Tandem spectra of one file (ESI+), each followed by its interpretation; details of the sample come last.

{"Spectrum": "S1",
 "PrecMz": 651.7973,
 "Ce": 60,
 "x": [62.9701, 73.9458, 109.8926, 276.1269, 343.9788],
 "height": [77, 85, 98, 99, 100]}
Likely inorganic or metal-containing ion. Estimated probability 0.65. tR 327 s.

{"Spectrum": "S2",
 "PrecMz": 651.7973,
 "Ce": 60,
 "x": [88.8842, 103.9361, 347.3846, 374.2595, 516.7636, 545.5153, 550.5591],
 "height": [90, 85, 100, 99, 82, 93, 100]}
Likely inorganic or metal-containing ion. Estimated probability 0.65. tR 330 s.

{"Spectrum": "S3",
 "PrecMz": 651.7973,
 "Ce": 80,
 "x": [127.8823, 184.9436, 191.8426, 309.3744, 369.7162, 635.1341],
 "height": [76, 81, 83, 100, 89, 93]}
Likely inorganic or metal-containing ion. Estimated probability 0.65. tR 330 s.

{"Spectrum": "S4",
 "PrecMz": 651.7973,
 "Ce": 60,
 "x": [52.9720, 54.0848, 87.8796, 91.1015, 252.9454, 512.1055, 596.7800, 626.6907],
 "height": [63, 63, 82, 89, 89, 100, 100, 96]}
Likely inorganic or metal-containing ion. Estimated probability 0.65. tR 331 s.

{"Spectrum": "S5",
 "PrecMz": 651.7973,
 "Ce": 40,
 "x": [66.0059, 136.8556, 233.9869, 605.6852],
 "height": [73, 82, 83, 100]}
Likely inorganic or metal-containing ion. Estimated probability 0.65. tR 332 s.

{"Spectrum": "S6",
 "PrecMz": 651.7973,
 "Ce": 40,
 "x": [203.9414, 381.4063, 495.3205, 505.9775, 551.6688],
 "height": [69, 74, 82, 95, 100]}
Likely inorganic or metal-containing ion. Estimated probability 0.65. tR 333 s.

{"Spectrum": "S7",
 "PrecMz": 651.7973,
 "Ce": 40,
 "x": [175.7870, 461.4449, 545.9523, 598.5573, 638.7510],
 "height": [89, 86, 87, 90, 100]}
Likely inorganic or metal-containing ion. Estimated probability 0.65. tR 335 s.

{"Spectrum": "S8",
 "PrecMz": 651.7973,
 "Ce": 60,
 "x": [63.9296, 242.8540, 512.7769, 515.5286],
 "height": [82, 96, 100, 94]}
Likely inorganic or metal-containing ion. Estimated probability 0.65. tR 335 s.

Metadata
Mass spectrometer: Thermo Q Exactive Orbitrap
Study design: Synthetic standards of thyroid hormones T3 and T4 were analysed by targeted MS2 (PRM) to obtain reference spectra for compound identification in biological matrices. No biological treatment was applied.
Dose: 2nM
Run type: standard
Material: 3,5,3',5'-L-tetraiodothyronine (T4)
This injection: chromatography: Reversed phase; Merck Supelco Ascentis Express C18 (150 x 2.1mm,2.7um); standard: 2nM 3,5,3’5’-L-tetraiodothyronine
Data set: Spectral information for 3,5,3’-L-triiodothyronine (T3) and 3,5,3’5’-L-tetraiodothyronine (T4) from synthetic standards
Repository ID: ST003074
